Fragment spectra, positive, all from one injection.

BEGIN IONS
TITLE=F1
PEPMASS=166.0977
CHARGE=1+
124.087 100 C6H10N3+ (loss of C2H2O)
125.082 66
122.071 44 C6H8N3+ (loss of C2H4O)
166.098 41 C8H12N3O+ precursor
120.081 35
83.061 17 C4H7N2+ (loss of C4H5NO)
107.086 11
148.087 11 C8H10N3+ (loss of H2O)
107.061 8 C6H7N2+ (loss of C2H5NO)
123.075 5
125.972 5
END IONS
C8H12N3O+; most likely C8H11N3O as [M+H]+. No structure assigned. (p = 0.85). tR 7.4 min.
Chance of each structure for C8H11N3O [M+H]+: 5% N-[(2-methylpyrimidin-4-yl)methyl]acetamide, CC(=O)NCc1ccnc(C)n1; 5% CC(=O)Cc1cnc(C)nc1N (in silico); 3% Cc1ncc(CCC=O)c(N)n1 (in silico); 87% other

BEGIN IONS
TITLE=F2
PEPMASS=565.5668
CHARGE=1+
282.279 100 C18H36NO+
310.310 100 C20H40NO+
309.326 30 C20H41N2+
281.295 30 C18H37N2+
327.337 24 C20H43N2O+
299.305 23 C18H39N2O+
565.567 11 C36H73N2O2+ precursor
283.282 7
311.313 7
END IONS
[M+H]+ of C36H72N2O2; probably N-[2-(hexadecanoylamino)ethyl]octadecanamide, CCCCCCCCCCCCCCCCCC(=O)NCCNC(=O)CCCCCCCCCCCCCCC or a near isomer. Class: Fatty Acyls. (p = 0.73). tR 7.4 min.
Chance of each structure for C36H72N2O2 [M+H]+: 73% N-[2-(hexadecanoylamino)ethyl]octadecanamide, CCCCCCCCCCCCCCCCCC(=O)NCCNC(=O)CCCCCCCCCCCCCCC; 27% other

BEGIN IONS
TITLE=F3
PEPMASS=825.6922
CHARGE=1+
59.050 100 C3H7O+
825.696 89 C51H94NaO6+ precursor
95.086 45 C7H11+
69.070 40 C5H9+
571.471 37
83.086 36 C6H11+
81.070 35 C6H9+
57.034 27 C3H5O+
121.101 25
57.070 25 C4H9+
97.101 22 C7H13+
117.091 13 C6H13O2+
109.101 12 C8H13+
87.044 12 C4H7O2+
71.086 11 C5H11+
135.117 11 C10H15+
85.101 11 C6H13+
67.055 11 C5H7+
549.488 10
115.075 10 C6H11O2+
123.117 10 C9H15+
569.454 10 C35H62NaO4+
547.472 8
447.350 8 C28H47O4+
111.116 7 C8H15+
339.052 7
107.085 7 C8H11+
55.055 7 C4H7+
END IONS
Tentative composition C51H94NaO6+. tR 7.4 min.

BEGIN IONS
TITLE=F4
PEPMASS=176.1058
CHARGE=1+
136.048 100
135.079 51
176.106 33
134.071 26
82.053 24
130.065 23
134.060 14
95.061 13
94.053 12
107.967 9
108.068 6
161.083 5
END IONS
Tentative composition C11H14NO+. The call may need more than this one scan. tR 7.5 min.

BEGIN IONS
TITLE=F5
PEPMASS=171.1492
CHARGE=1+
171.149 100 C9H19N2O+ precursor
89.071 77 C3H9N2O+ (loss of C6H10)
72.045 45 C3H6NO+ (loss of C6H13N)
83.086 22 C6H11+ (loss of C3H8N2O)
100.076 17 C5H10NO+ (loss of C4H9N)
55.055 14 C4H7+ (loss of C5H12N2O)
97.101 10 C7H13+ (loss of C2H6N2O)
130.050 7
84.045 6 C4H6NO+ (loss of C5H13N)
69.070 6 C5H9+ (loss of C4H10N2O)
125.096 5 C8H13O+ (loss of CH6N2)
59.061 4 C2H7N2+ (loss of C7H12O)
95.013 4
128.143 4 C8H18N+ (loss of HNCO)
107.086 4 C8H11+ (loss of CH8N2O)
97.065 4 C6H9O+ (loss of C3H10N2)
62.982 3
END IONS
Tentatively 3-Cyclohexyl-1,1-dimethylurea, CN(C)C(=O)NC1CCCCC1 or a related isomer (C9H18N2O, [M+H]+). (p = 0.57). tR 7.5 min.
Chance of each structure for C9H18N2O [M+H]+: 45% 3-Cyclohexyl-1,1-dimethylurea, CN(C)C(=O)NC1CCCCC1; 55% other

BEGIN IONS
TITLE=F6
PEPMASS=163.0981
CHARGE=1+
105.034 100
122.071 68 C6H8N3+ (loss of C2H3N)
163.098 61 C8H11N4+ precursor
54.034 43 C3H4N+ (loss of C5H7N3)
81.045 30 C4H5N2+ (loss of C4H6N2)
136.087 23 C7H10N3+ (loss of HCN)
82.053 22
123.079 21 C6H9N3+•
106.037 18
140.082 14
121.064 9
118.065 6
95.060 5 C5H7N2+ (loss of C3H4N2)
134.060 5
97.076 5 C5H9N2+ (loss of C3H2N2)
80.037 4
END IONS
The ion is C8H11N4+. (p = 0.97). tR 7.5 min.

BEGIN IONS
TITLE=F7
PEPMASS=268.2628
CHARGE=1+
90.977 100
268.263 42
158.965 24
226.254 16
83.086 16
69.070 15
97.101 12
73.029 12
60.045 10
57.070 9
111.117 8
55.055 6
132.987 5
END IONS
Tentative composition C17H34NO+. A better scan would help confirm this. Much of the strong signal is not assigned to this ion. tR 7.5 min.

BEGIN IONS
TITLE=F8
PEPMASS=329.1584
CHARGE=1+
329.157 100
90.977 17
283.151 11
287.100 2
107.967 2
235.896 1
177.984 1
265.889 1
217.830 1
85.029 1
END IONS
Tentative composition C14H26NaO7+. This ion alone may not settle the call. tR 7.5 min.

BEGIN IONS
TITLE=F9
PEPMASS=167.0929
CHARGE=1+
125.082 100 C5H9N4+ (loss of C2H2O)
124.087 20 C6H10N3+ (loss of HNCO)
167.093 12 C7H11N4O+ precursor
107.086 10
120.081 5
END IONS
Tentative composition C7H11N4O+. (p = 0.82). tR 7.6 min.
Chance of each structure for C7H10N4O [M+H]+: 13% CC(=O)Nc1nc(C)nc(C)n1 (in silico); 3% CC(=O)Nc1ncc(C)c(N)n1 (in silico); 84% other

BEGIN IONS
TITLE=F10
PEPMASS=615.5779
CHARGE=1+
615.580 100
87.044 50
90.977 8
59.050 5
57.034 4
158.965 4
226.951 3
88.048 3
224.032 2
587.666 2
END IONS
Reads as inorganic or metal-containing ion. A better scan would help confirm this. (p = 0.75). tR 7.6 min.

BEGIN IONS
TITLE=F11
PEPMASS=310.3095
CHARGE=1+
310.310 100 C20H40NO+ precursor
85.029 54
268.300 37 C18H38N+ (loss of C2H2O)
69.070 22 C5H9+
83.086 22 C6H11+
60.045 21 C2H6NO+
57.070 20 C4H9+
97.101 19 C7H13+
71.086 15 C5H11+
106.951 15
85.101 13 C6H13+
111.117 8 C8H15+ (loss of C12H25NO)
121.101 7
270.279 7 C17H36NO+ (loss of C3H4)
64.978 6
55.055 5 C4H7+
175.035 5
174.013 5
174.938 5
90.977 5
158.031 5
125.132 4 C9H17+ (loss of C11H23NO)
238.980 3
290.903 3
95.086 3 C7H11+
81.070 3 C6H9+
62.982 3
137.894 3
END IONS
The ion is C20H40NO+. Possibly formed in the source. (p = 1.00). tR 7.6 min.

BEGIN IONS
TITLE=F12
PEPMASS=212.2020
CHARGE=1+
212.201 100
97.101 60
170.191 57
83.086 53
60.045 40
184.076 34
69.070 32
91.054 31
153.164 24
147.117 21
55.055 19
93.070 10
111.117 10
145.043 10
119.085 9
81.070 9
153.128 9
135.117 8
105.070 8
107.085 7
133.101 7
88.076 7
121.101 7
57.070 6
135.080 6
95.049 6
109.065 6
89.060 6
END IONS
Candidate ion formulas, none certain: C13H26NO+ (78% of fragment height). Precursor loses C2H2O to 170.191, C3H9N to 153.128. Small ions: 170.191 C11H24N+, 153.164 C11H21+, 111.117 C8H15+, 97.101 C7H13+, 88.076 C4H10NO+, 83.086 C6H11+, 81.070 C6H9+, 69.070 C5H9+, 60.045 C2H6NO+, 57.070 C4H9+, 55.055 C4H7+. tR 7.6 min.

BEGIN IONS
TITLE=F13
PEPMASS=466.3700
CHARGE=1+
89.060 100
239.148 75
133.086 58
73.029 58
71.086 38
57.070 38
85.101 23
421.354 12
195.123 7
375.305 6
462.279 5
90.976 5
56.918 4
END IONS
Small ions: 89.060 C4H9O2+, 85.101 C6H13+, 73.029 C3H5O2+, 71.086 C5H11+, 57.070 C4H9+. Often a marker: 89.060 (polyethylene glycol unit); isomers are possible. tR 7.6 min.

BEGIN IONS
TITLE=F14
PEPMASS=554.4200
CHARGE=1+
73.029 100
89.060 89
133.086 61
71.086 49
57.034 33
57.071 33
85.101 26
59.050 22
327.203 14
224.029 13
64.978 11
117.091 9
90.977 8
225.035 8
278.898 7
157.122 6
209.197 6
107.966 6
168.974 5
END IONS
Small ions: 89.060 C4H9O2+, 85.101 C6H13+, 73.029 C3H5O2+, 71.086 C5H11+, 59.050 C3H7O+, 57.071 C4H9+, 57.034 C3H5O+. Often a marker: 89.060 (polyethylene glycol unit); isomers are possible. tR 7.6 min.

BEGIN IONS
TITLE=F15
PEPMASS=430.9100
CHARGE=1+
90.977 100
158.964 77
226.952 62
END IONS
Reads as inorganic or metal-containing ion. (p = 0.80). tR 7.6 min.

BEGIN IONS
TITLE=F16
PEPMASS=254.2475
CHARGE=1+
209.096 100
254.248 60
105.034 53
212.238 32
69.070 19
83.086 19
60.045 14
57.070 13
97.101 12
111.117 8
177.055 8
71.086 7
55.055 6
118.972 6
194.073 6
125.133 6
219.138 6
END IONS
The ion is C16H32NO+. A better scan would help confirm this. tR 7.6 min.

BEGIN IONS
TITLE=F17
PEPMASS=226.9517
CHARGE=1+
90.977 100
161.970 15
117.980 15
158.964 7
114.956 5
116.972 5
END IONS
Reads as inorganic or metal-containing ion. (p = 0.80). tR 7.6 min.

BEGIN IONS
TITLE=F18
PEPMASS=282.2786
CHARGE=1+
242.284 100
282.279 47 C18H36NO+ precursor
57.070 23 C4H9+
71.086 19 C5H11+
150.078 19
240.269 18 C16H34N+ (loss of C2H2O)
83.086 14 C6H11+ (loss of C12H25NO)
69.070 13 C5H9+
85.101 11 C6H13+ (loss of C12H23NO)
97.101 11 C7H13+ (loss of C11H23NO)
60.045 9 C2H6NO+
111.117 5 C8H15+ (loss of C10H21NO)
55.055 5 C4H7+
END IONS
Tentative composition C18H36NO+. (p = 0.61). tR 7.7 min.
Chance of each structure for C18H37NO2 [M+H-H2O]+: 13% N-[(2S,3R)-3-hydroxyhexadecan-2-yl]acetamide, CCCCCCCCCCCCCC(O)C(C)NC(C)=O; 5% N-(16-hydroxyhexadecyl)acetamide, CC(=O)NCCCCCCCCCCCCCCCCO; 3% N-(1-hydroxyhexadecan-2-yl)acetamide, CCCCCCCCCCCCCCC(CO)NC(C)=O; 79% other

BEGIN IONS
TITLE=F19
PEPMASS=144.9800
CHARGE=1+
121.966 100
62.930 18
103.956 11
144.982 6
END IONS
Reads as inorganic or metal-containing ion. A better scan would help confirm this. (p = 0.56). tR 7.7 min.

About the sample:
Species: Homo sapiens
Mass spectrometer: Q Exactive
Study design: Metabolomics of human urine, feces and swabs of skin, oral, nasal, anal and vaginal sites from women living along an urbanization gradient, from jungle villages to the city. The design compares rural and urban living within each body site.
Extract: methanol
Method: C18 positive ESI, Q Exactive
Material: urine
Clinical group: healthy
Dataset: Amerindians UrbanizationGradient
Repository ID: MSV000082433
